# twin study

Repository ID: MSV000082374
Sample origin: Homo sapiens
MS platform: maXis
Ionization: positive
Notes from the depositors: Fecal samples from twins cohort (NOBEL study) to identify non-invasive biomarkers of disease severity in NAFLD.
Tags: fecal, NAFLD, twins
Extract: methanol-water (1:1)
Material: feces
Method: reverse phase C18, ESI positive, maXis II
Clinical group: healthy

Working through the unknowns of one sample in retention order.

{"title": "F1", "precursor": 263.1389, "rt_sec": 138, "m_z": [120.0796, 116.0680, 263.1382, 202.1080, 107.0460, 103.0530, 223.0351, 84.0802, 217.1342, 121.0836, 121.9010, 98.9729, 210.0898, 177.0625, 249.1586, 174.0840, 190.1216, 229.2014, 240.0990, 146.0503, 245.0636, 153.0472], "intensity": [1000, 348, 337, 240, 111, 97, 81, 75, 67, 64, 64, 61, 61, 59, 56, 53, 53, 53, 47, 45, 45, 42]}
Ion C14H19N2O3+, likely [M+H]+ of C14H18N2O3; structure open. Estimated probability 0.89.
Peak assignments: 84.0802: C5H10N+ (C9H9NO3 lost); 103.0530: C8H7+ (C6H12N2O3 lost); 120.0796: C8H10N+ (C6H9NO3 lost); 190.1216: C12H16NO+ (C2H3NO2 lost); 202.1080: C12H14N2O+•; 210.0898: C14H12NO+ (2 H2O + NH3 lost); 263.1382: precursor

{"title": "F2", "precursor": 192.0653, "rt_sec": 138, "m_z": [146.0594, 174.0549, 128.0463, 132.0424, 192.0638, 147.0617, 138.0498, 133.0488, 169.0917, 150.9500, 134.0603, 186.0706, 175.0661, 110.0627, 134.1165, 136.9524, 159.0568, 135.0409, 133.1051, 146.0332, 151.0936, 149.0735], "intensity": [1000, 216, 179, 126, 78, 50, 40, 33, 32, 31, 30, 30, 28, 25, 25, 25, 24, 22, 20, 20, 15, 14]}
[M+H]+ of C10H9NO3, probably (2-oxo-2,3-dihydro-1H-indol-3-yl)acetic acid, O=C(O)CC1C(O)=Nc2ccccc21. This scan alone may not settle the call. Estimated probability 0.73.
Peak assignments: 146.0594: C9H8NO+ (CH2O2 lost); 192.0638: precursor
Ranked candidates for C10H9NO3 [M+H]+: (2-oxo-2,3-dihydro-1H-indol-3-yl)acetic acid, O=C(O)CC1C(O)=Nc2ccccc21: 0.73; 4-hydroxy-1,2-dihydroquinoline-2-carboxylic acid, O=C(O)C1C=C(O)c2ccccc2N1: 0.03; none of these: 0.24

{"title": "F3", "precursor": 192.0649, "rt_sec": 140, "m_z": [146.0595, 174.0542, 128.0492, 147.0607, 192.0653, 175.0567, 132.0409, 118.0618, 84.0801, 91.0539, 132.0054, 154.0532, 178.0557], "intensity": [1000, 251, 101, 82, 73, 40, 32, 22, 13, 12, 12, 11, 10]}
[M+H]+ of C10H9NO3, probably (2-oxo-2,3-dihydro-1H-indol-3-yl)acetic acid, O=C(O)CC1C(O)=Nc2ccccc21. Class: Indoles and derivatives. Estimated probability 0.78.
Peak assignments: 128.0492: C9H6N+ (CH2O2 + H2O lost); 146.0595: C9H8NO+ (CH2O2 lost); 174.0542: C10H8NO2+ (H2O lost); 192.0653: precursor
Ranked candidates for C10H9NO3 [M+H]+: (2-oxo-2,3-dihydro-1H-indol-3-yl)acetic acid, O=C(O)CC1C(O)=Nc2ccccc21: 0.78; 4-hydroxy-1,2-dihydroquinoline-2-carboxylic acid, O=C(O)C1C=C(O)c2ccccc2N1: 0.03; none of these: 0.19

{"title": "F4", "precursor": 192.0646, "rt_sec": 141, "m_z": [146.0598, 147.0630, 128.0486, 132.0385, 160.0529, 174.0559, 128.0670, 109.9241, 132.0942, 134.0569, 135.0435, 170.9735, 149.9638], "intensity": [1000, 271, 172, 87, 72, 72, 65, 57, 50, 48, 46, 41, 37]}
[M+H]+ of C10H9NO3, probably (2-oxo-2,3-dihydro-1H-indol-3-yl)acetic acid, O=C(O)CC1C(O)=Nc2ccccc21. Class: Indoles and derivatives. This scan alone may not settle the call. Estimated probability 0.73.
Peak assignments: 128.0486: C9H6N+ (CH2O2 + H2O lost); 135.0435: C8H7O2+ (C2H3NO lost); 146.0598: C9H8NO+ (CH2O2 lost)
Ranked candidates for C10H9NO3 [M+H]+: (2-oxo-2,3-dihydro-1H-indol-3-yl)acetic acid, O=C(O)CC1C(O)=Nc2ccccc21: 0.73; 4-hydroxy-1,2-dihydroquinoline-2-carboxylic acid, O=C(O)C1C=C(O)c2ccccc2N1: 0.03; none of these: 0.24

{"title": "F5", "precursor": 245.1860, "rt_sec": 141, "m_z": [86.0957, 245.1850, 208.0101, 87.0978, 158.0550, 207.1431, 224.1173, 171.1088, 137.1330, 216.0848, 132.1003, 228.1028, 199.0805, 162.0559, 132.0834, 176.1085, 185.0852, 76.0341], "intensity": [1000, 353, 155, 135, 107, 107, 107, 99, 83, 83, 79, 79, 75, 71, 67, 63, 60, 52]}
Ion C12H25N2O3+, likely [M+H]+ of C12H24N2O3; structure open. Class: Carboxylic acids and derivatives. Estimated probability 0.89.
Peak assignments: 86.0957: C5H12N+ (C7H13NO3 lost); 132.1003: C6H14NO2+ (C6H11NO lost); 245.1850: precursor
Ranked candidates for C12H24N2O3 [M+H]+: Leucylleucine, CC(C)CC(N)C(=O)NC(CC(C)C)C(=O)O: 0.23; H-Leu-Ile-OH, CCC(C)C(NC(=O)C(N)CC(C)C)C(=O)O: 0.07; none of these: 0.70

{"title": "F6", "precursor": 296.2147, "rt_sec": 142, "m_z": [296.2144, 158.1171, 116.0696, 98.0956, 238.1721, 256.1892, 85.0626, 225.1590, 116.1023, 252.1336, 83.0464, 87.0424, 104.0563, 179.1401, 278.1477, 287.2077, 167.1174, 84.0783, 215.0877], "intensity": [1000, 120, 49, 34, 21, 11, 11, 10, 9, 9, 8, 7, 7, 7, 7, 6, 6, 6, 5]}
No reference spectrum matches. No formula scored well. By mass alone: 98.0956 C6H12N+.

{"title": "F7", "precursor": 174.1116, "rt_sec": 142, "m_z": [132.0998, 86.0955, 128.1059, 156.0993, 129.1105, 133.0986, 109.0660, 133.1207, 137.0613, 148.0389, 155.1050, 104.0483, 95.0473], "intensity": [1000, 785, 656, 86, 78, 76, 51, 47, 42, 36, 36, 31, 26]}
Best ion formula, uncertain: C8H16NO3+. This scan alone may not settle the call. Estimated probability 0.73.
Peak assignments: 86.0955: C5H12N+ (C3H4O3 lost); 128.1059: C7H14NO+ (CH2O2 lost)
Ranked candidates for C8H15NO3 [M+H]+: N-acetyl-l-leucine, CC(=O)NC(CC(C)C)C(=O)O: 0.33; N-Acetyl-allo-isoleucine, CCC(C)C(NC(C)=O)C(=O)O: 0.06; none of these: 0.61

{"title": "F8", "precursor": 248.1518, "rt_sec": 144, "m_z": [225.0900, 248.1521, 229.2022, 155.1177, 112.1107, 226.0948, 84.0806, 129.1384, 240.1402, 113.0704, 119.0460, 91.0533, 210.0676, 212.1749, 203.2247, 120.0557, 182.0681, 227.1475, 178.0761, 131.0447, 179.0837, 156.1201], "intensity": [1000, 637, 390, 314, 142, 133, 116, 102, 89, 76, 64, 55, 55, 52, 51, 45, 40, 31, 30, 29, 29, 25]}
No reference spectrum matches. No formula scored well. By mass alone: 155.1177 C8H15N2O+, 129.1384 C7H17N2+, 113.0704 C5H9N2O+, 112.1107 C7H14N+, 84.0806 C5H10N+.

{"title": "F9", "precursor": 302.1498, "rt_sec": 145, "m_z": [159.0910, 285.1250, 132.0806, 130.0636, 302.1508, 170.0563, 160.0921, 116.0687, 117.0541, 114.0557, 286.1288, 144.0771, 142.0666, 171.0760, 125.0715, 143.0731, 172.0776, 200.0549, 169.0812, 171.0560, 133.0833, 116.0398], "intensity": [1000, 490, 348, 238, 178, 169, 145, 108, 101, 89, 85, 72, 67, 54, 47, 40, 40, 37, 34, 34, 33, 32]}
[M+H]+ of C16H19N3O3; a weak lead is trp-pro, NC(Cc1c[nH]c2ccccc12)C(=O)N1CCCC1C(=O)O or something close to it. This scan alone may not settle the call. Estimated probability 0.69.
Peak assignments: 117.0541: C5H9O3+ (C11H11N3 lost); 130.0636: C9H8N+ (C7H12N2O3 lost); 132.0806: C9H10N+ (C7H10N2O3 lost); 159.0910: C10H11N2+ (C6H9NO3 lost); 171.0760: C7H11N2O3+ (C9H9N lost); 302.1508: precursor
Ranked candidates for C16H19N3O3 [M+H]+: trp-pro, NC(Cc1c[nH]c2ccccc12)C(=O)N1CCCC1C(=O)O: 0.46; NC(Cc1cc2ccccc2[nH]1)C(=O)N1CCCC1C(=O)O: 0.05; none of these: 0.49

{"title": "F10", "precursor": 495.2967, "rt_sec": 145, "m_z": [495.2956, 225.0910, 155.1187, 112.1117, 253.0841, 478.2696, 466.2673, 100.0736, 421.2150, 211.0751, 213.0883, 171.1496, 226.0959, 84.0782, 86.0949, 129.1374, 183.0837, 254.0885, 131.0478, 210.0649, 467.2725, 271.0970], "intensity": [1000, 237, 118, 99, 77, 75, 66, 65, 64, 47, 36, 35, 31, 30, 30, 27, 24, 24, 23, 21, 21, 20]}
Ion C28H39N4O4+, likely [M+H]+ of C28H38N4O4; structure open.

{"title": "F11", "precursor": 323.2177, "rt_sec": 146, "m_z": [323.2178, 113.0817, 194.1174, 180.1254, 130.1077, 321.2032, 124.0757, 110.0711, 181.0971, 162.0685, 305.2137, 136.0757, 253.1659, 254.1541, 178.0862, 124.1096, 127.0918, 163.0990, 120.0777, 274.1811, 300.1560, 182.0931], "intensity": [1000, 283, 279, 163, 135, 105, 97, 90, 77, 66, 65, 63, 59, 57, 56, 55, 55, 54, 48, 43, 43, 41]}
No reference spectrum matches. No formula scored well.

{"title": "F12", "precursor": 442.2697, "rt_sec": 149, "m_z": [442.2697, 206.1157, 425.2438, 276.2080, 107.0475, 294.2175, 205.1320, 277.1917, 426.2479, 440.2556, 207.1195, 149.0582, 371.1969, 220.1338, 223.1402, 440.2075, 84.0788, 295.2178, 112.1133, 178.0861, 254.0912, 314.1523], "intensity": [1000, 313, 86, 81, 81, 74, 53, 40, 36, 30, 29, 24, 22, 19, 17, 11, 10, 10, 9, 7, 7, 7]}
Ion C25H36N3O4+, likely [M+H]+ of C25H35N3O4; structure open. Estimated probability 0.87.
Peak assignments: 149.0582: C9H9O2+; 205.1320: C12H17N2O+; 206.1157: C12H16NO2+; 276.2080: C18H28O2+•; 294.2175: C18H30O3+•; 442.2697: precursor
Ranked candidates for C25H35N3O4 [M+H]+: NCCCCN(CCCNC(=O)CCc1ccc(O)cc1)C(=O)CCc1ccc(O)cc1 (in silico): 0.11; O=C(CCc1ccc(O)cc1)NCCCCNCCCNC(=O)CCc1ccc(O)cc1 (in silico): 0.05; none of these: 0.84

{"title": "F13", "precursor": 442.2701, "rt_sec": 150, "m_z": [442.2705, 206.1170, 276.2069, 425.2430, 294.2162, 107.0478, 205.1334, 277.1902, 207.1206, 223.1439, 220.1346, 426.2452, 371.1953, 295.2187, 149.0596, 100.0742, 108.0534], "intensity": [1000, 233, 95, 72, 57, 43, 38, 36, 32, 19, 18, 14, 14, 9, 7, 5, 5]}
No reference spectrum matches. Ranked ion formulas (unconfirmed): C25H36N3O4+ (score 0.74, explains 86%); C23H41NO5P+ (score 0.18, explains 86%). Top candidate: [M+H]+ of C25H35N3O4. Under C25H36N3O4+: peaks explained: 425.2430 C25H33N2O4+, 371.1953 C21H27N2O4+, 294.2162 C16H28N3O2+, 277.1902 C16H25N2O2+, 223.1439 C12H19N2O2+, 206.1170 C12H16NO2+, 205.1334 C12H17N2O+, 107.0478 C7H7O+. Losses from the precursor: NH3 to 425.2430.

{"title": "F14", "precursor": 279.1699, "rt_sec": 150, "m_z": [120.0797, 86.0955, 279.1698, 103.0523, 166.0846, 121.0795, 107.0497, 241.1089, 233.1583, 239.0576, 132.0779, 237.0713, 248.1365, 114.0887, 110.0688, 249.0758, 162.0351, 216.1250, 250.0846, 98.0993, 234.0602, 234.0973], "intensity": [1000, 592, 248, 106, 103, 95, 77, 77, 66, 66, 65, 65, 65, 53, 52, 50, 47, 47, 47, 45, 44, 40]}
Ion C15H23N2O3+, likely [M+H]+ of C15H22N2O3; structure open. This scan alone may not settle the call. Estimated probability 0.76.
Peak assignments: 86.0955: C5H12N+ (C10H11NO3 lost); 120.0797: C8H10N+ (C7H13NO3 lost); 166.0846: C9H12NO2+ (C6H11NO lost); 279.1698: precursor
Ranked candidates for C15H22N2O3 [M+H]+: H-Leu-Phe-OH, CC(C)CC(N)C(=O)NC(Cc1ccccc1)C(=O)O: 0.13; H-Ile-Phe, CCC(C)C(N)C(=O)NC(Cc1ccccc1)C(=O)O: 0.03; none of these: 0.84

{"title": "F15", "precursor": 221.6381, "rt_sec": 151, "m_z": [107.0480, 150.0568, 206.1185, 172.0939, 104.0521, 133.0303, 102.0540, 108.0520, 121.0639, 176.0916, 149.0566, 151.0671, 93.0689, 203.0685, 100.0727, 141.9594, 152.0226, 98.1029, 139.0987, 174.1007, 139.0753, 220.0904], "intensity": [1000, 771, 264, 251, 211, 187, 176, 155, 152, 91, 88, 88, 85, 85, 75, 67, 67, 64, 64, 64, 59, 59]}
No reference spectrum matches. No formula scored well.
